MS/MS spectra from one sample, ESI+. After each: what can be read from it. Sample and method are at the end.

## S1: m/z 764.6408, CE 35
95.0852: I = 96 = C7H11+,
109.1009: I = 183 = C8H13+,
173.1168: I = 94 = C9H17O3+,
233.1534: I = 145 = C15H21O2+,
234.1567: I = 38,
465.3574: I = 347 = C28H49O5+,
467.3736: I = 613 = C28H51O5+,
491.3736: I = 999 = C30H51O5+,
493.3893: I = 283 = C30H53O5+,
575.5032: I = 785 = C37H67O4+
ID: Ion C46H86NO7+, likely [M+NH4]+ of C46H82O7; structure open. Class: Glycerolipids. RT 9.0 min.

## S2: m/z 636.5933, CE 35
85.1011: I = 176 = C6H13+,
87.0439: I = 363 = C4H7O2+,
89.0596: I = 999,
133.0858: I = 664,
177.1121: I = 302,
205.9783: I = 113,
335.3857: I = 114,
489.3944: I = 267,
567.5706: I = 125 = C37H75O3+ (C3H3NO lost),
636.5941: I = 212 = precursor
ID: Ion formula probably C40H78NO4+. Another ion of the same compound would help confirm this. The spectrum may be mixed. RT 9.0 min.

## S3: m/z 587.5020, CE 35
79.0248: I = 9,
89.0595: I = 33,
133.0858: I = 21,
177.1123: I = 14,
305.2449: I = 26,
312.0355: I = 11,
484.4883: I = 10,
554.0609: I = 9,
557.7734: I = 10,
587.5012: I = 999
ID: Ion formula probably C36H68NaO4+. A better scan would help confirm this. RT 9.0 min.

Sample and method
Sample origin: Homo sapiens
Instrument: Obitrap ID-X Tribrid
Time: 834 days post-mortem
Method: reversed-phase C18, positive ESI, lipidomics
Clinical group: deceased body donor
Material: tibial bone
Decomposition stage: Skeletonised
Data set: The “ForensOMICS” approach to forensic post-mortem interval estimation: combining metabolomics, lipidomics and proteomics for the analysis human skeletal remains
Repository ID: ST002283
